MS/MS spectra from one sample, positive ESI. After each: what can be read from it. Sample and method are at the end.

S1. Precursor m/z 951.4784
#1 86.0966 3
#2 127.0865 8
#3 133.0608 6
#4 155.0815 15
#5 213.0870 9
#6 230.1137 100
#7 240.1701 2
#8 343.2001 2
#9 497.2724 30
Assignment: By mass alone: 155.0815 C7H11N2O2+, 127.0865 C6H11N2O+. Retention 101 s.

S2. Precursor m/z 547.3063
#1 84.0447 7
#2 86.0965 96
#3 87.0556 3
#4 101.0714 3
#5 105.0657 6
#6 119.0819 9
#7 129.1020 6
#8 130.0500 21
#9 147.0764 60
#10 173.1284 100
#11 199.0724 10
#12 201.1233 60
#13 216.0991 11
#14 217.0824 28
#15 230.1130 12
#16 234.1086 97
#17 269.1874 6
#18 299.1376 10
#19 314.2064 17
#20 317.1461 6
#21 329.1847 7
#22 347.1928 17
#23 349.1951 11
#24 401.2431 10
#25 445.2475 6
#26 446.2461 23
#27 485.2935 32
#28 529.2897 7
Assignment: By mass alone: 173.1284 C8H17N2O2+, 147.0764 C5H11N2O3+, 130.0500 C5H8NO3+, 119.0819 C4H11N2O2+, 105.0657 C3H9N2O2+, 86.0965 C5H12N+, 84.0447 C4H6NO+. Possible markers: 86.0965 (leucine or isoleucine immonium). Retention 110 s.

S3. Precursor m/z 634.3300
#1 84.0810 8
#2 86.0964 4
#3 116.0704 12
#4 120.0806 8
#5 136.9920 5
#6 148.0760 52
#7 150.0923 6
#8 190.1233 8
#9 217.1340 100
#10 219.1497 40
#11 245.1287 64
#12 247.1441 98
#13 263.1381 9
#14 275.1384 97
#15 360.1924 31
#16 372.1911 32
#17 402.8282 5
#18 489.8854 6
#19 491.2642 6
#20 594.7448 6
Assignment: By mass alone: 120.0806 C8H10N+, 116.0704 C5H10NO2+, 84.0810 C5H10N+. Retention 180 s.

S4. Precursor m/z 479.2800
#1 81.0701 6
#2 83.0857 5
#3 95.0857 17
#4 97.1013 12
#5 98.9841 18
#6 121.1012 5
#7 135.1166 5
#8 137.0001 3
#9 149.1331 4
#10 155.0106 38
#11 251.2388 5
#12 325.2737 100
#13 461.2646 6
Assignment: By mass alone: 135.1166 C10H15+, 97.1013 C7H13+, 95.0857 C7H11+, 83.0857 C6H11+, 81.0701 C6H9+. Retention 305 s.

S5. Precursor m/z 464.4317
#1 85.1016 16 C6H13+
#2 89.0599 100
#3 107.0707 6 C4H11O3+
#4 133.0860 40
#5 149.0237 4
#6 151.0970 5 C6H15O4+
#7 177.1116 9
#8 195.1227 44 C8H19O5+
#9 447.4052 40 C26H55O5+ loss of NH3
Assignment: Tentatively 2-[2-[2-(2-octadecoxyethoxy)ethoxy]ethoxy]ethanol, CCCCCCCCCCCCCCCCCCOCCOCCOCCOCCO or a related isomer (C26H54O5, [M+NH4]+). Confidence 0.69. Retention 374 s.
Candidates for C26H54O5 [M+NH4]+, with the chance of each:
  0.69 2-[2-[2-(2-octadecoxyethoxy)ethoxy]ethoxy]ethanol, CCCCCCCCCCCCCCCCCCOCCOCCOCCOCCO
  0.31 not listed

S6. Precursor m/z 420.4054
#1 85.1014 13 C6H13+
#2 89.0599 100
#3 97.1012 3
#4 133.0860 30
#5 149.0235 6
#6 151.0968 66 C6H15O4+
#7 294.1744 3
#8 403.3785 14 C24H51O4+ loss of NH3
Assignment: Tentatively 2-[2-(2-octadecoxyethoxy)ethoxy]ethanol, CCCCCCCCCCCCCCCCCCOCCOCCOCCO or a related isomer (C24H50O4, [M+NH4]+). Class: Organooxygen compounds. Confidence 0.66. Retention 375 s.
Candidates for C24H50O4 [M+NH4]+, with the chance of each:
  0.66 2-[2-(2-octadecoxyethoxy)ethoxy]ethanol, CCCCCCCCCCCCCCCCCCOCCOCCOCCO
  0.03 CC(C)CCCCCCCCCCCCCCCOCCOCCOCCO (in silico)
  0.31 not listed

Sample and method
Organisms in the study include: Pseudomonas, Bacillus
Mass spectrometer: Q Exactive
Study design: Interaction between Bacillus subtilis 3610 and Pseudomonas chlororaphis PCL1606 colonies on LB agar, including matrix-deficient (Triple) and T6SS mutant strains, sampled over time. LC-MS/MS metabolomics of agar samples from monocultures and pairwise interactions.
Time: 96 h
Medium: LB agar
Project: Pseud Bac timecourse 2
